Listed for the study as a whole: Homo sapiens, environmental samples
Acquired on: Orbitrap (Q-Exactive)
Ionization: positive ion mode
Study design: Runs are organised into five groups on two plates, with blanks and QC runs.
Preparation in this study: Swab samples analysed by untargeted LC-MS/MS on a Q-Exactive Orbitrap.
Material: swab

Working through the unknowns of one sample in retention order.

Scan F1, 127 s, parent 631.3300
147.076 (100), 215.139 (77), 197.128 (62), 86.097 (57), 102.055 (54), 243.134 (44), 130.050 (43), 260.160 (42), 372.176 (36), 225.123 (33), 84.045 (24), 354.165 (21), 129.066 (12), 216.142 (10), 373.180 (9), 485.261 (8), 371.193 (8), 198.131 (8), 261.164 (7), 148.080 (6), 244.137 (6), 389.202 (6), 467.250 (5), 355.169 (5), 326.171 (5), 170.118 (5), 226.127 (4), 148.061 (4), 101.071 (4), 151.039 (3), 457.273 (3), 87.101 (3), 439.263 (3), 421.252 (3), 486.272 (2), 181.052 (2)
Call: Fragments with one fitting formula: 147.076 C5H11N2O3+, 130.050 C5H8NO3+, 129.066 C5H9N2O2+, 102.055 C4H8NO2+, 86.097 C5H12N+, 84.045 C4H6NO+. Possible markers: 86.097 (leucine or isoleucine immonium), 84.045 (glutamate or glutamine fragment). Formula candidates: C27H47N6O11+ (92% of fragment height).

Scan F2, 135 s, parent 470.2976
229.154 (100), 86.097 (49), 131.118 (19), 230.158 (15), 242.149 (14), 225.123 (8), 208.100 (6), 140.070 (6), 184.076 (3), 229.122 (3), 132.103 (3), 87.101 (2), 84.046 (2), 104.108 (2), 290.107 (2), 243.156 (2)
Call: Tentatively CCC(C)C(NC(=O)C1CCCN1C(=O)C(CCC(N)=O)NC(=O)C(N)CC(C)C)C(=O)O or a related isomer (C22H39N5O6, [M+H]+). Estimated probability 0.52.
Assigned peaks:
- m/z 242.149 C11H20N3O3+
- m/z 229.154 C11H21N2O3+
- m/z 225.123 C11H17N2O3+
- m/z 140.070 C7H10NO2+
- m/z 131.118 C6H15N2O+
- m/z 86.097 C5H12N+

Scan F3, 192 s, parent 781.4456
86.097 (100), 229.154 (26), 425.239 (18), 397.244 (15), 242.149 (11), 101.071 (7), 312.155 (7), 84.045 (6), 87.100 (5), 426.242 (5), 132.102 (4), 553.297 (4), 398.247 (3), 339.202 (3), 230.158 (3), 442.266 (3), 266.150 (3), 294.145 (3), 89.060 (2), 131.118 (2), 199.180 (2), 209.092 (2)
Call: Fragments with one fitting formula: 101.071 C4H9N2O+, 86.097 C5H12N+, 84.045 C4H6NO+. Possible markers: 86.097 (leucine or isoleucine immonium).

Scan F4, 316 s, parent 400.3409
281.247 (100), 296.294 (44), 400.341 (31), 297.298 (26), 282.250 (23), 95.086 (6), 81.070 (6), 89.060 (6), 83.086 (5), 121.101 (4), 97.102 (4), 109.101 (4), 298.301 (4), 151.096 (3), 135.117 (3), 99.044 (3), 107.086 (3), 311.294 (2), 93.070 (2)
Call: Ion formula probably C23H46NO4+. Estimated probability 0.51.
Assigned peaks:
- m/z 400.341 C23H46NO4+ precursor
- m/z 296.294 C19H38NO+
- m/z 281.247 C18H33O2+
- m/z 121.101 C9H13+
- m/z 95.086 C7H11+
- m/z 83.086 C6H11+
- m/z 81.070 C6H9+

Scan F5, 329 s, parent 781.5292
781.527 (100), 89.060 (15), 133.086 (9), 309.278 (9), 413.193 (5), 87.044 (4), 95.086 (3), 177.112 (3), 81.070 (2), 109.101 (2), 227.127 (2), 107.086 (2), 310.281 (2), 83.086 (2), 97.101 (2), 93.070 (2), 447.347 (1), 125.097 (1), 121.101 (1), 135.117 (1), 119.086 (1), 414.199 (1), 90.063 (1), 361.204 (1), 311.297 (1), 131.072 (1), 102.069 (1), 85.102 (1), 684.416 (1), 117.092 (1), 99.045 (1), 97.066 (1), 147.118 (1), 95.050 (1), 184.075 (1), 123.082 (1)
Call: Ion formula probably C38H78NaO14+. This ion alone may not settle the call. Estimated probability 0.72.
Assigned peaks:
- m/z 781.527 C38H78NaO14+ precursor
- m/z 177.112 C8H17O4+
- m/z 135.117 C10H15+
- m/z 133.086 C6H13O3+
- m/z 121.101 C9H13+
- m/z 119.086 C9H11+
- m/z 109.101 C8H13+
- m/z 107.086 C8H11+
- m/z 97.101 C7H13+
- m/z 95.086 C7H11+
- m/z 93.070 C7H9+
- m/z 89.060 C4H9O2+
- m/z 87.044 C4H7O2+
- m/z 83.086 C6H11+
- m/z 81.070 C6H9+

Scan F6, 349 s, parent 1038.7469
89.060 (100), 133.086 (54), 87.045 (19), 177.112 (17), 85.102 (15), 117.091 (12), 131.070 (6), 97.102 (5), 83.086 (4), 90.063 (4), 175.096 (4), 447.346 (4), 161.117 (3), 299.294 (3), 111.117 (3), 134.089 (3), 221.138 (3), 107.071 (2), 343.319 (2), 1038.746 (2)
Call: Ion formula probably C51H108NO19+. Estimated probability 0.58.
Assigned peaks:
- m/z 1038.746 C51H108NO19+ precursor
- m/z 177.112 C8H17O4+
- m/z 133.086 C6H13O3+
- m/z 131.070 C6H11O3+
- m/z 117.091 C6H13O2+
- m/z 97.102 C7H13+
- m/z 89.060 C4H9O2+
- m/z 87.045 C4H7O2+
- m/z 85.102 C6H13+
- m/z 83.086 C6H11+
Possible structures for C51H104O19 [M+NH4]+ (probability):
- CCCCCCCCCCCCCCCOCCOCCOCCOCCOCCOCCOCCOCCOCCOCCOCCOCCOCCOCCOCCOCCOCCOCCO (0.19)
- CCCCCCCCCCCCCOCC(C)OCC(C)OCCOCCOCCOCCOCCOCCOCCOCCOCCOCCOCCOCCOCCOCCOCCOCCO (in silico) (0.03)
- CCCCCCCCCCCCCOCCOCCOCCOCCOCCOCCOCCOCCOCCOCCOCCOCCOCCOCCOCCOCCOCCOCCOCC (in silico) (0.03)
- not listed (0.75)

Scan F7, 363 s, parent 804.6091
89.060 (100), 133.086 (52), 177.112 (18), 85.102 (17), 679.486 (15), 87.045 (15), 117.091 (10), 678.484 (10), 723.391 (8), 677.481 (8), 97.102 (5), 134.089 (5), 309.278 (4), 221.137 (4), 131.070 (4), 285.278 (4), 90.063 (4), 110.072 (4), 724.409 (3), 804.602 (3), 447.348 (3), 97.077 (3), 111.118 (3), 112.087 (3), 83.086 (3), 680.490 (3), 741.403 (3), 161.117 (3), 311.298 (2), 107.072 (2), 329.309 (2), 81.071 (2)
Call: Fragments with one fitting formula: 133.086 C6H13O3+, 117.091 C6H13O2+, 89.060 C4H9O2+, 87.045 C4H7O2+, 85.102 C6H13+. Possible markers: 133.086 (polyethylene glycol unit), 89.060 (polyethylene glycol unit).

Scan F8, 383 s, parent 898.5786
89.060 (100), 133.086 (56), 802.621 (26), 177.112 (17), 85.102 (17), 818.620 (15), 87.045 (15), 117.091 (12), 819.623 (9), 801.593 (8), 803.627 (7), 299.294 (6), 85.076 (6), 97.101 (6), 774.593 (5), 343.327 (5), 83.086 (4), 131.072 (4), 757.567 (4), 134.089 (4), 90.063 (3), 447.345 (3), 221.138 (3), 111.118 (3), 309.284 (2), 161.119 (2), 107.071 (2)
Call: Ion formula probably C48H85NO12P+. This ion alone may not settle the call. Estimated probability 0.56.
Assigned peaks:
- m/z 802.621 C48H84NO8+
- m/z 299.294 C19H39O2+
- m/z 117.091 C6H13O2+
- m/z 97.101 C7H13+
- m/z 87.045 C4H7O2+
- m/z 85.102 C6H13+
- m/z 83.086 C6H11+

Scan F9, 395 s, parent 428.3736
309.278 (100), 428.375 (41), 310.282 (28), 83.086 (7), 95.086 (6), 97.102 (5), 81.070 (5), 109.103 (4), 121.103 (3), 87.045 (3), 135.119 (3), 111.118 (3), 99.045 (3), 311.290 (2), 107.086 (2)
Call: Tentatively CCCCCCCCC=CCCCCCCCC(=O)OCC[N+](C)(CCO)CCO or a related isomer (C25H50NO4, [M]+). Estimated probability 0.57.
Assigned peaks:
- m/z 428.375 C25H50NO4+ precursor
- m/z 309.278 C20H37O2+
- m/z 97.102 C7H13+
- m/z 95.086 C7H11+
- m/z 83.086 C6H11+
- m/z 81.070 C6H9+
Possible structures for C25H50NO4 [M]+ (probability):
- CCCCCCCCC=CCCCCCCCC(=O)OCC[N+](C)(CCO)CCO (0.57)
- not listed (0.43)

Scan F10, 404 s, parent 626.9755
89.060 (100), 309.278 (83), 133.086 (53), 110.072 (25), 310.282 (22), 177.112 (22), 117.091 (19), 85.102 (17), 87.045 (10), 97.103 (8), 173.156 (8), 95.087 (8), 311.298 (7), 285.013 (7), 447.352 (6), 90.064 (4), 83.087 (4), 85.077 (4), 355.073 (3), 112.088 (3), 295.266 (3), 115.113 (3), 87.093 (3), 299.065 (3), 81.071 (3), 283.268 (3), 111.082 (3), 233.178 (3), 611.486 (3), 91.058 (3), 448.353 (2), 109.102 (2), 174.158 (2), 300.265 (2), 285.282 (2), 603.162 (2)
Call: Fragments with one fitting formula: 133.086 C6H13O3+, 117.091 C6H13O2+, 89.060 C4H9O2+, 85.102 C6H13+. Possible markers: 133.086 (polyethylene glycol unit), 89.060 (polyethylene glycol unit).

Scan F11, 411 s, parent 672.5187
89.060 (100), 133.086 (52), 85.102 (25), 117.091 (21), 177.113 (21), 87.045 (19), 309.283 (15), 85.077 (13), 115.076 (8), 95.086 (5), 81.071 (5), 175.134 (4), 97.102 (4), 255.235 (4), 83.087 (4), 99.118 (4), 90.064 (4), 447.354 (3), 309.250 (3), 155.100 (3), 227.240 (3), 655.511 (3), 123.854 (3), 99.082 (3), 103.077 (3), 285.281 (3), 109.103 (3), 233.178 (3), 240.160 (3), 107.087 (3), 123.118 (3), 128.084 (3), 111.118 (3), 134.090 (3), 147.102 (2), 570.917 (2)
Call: Fragments with one fitting formula: 133.086 C6H13O3+, 117.091 C6H13O2+, 89.060 C4H9O2+, 87.045 C4H7O2+, 85.102 C6H13+. Possible markers: 133.086 (polyethylene glycol unit), 89.060 (polyethylene glycol unit).

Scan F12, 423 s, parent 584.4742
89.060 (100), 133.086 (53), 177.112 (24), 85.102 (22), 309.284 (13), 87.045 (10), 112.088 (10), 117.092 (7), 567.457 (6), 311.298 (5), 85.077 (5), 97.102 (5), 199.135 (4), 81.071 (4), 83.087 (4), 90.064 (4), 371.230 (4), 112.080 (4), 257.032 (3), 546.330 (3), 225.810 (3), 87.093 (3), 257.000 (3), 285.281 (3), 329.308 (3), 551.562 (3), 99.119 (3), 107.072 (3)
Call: Tentatively CCCCCCCCCCCCCCOCCOCCOCCOCCOCCOCCOCCOCCO or a related isomer (C30H62O9, [M+NH4]+). Likely class: Organooxygen compounds. Estimated probability 0.62.
Assigned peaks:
- m/z 177.112 C8H17O4+
- m/z 133.086 C6H13O3+
- m/z 89.060 C4H9O2+
- m/z 87.045 C4H7O2+
- m/z 85.102 C6H13+
- m/z 83.087 C6H11+
Possible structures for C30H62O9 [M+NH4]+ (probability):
- CCCCCCCCCCCCCCOCCOCCOCCOCCOCCOCCOCCOCCO (0.62)
- not listed (0.38)

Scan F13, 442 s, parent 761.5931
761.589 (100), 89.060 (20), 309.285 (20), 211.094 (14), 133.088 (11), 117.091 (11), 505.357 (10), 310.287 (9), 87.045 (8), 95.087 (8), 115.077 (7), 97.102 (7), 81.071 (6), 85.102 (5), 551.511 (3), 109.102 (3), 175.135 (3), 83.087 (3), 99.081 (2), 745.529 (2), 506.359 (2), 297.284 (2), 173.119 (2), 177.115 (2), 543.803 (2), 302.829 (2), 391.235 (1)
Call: Fragments with one fitting formula: 117.091 C6H13O2+, 99.081 C6H11O+, 89.060 C4H9O2+. Possible markers: 89.060 (polyethylene glycol unit).

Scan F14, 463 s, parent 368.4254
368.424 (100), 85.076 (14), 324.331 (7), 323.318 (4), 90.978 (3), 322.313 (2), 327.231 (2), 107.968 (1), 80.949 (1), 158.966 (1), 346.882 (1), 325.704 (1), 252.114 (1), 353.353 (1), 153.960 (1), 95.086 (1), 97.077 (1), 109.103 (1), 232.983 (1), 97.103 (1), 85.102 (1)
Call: Fragments with one fitting formula: 95.086 C7H11+, 85.076 C4H9N2+.
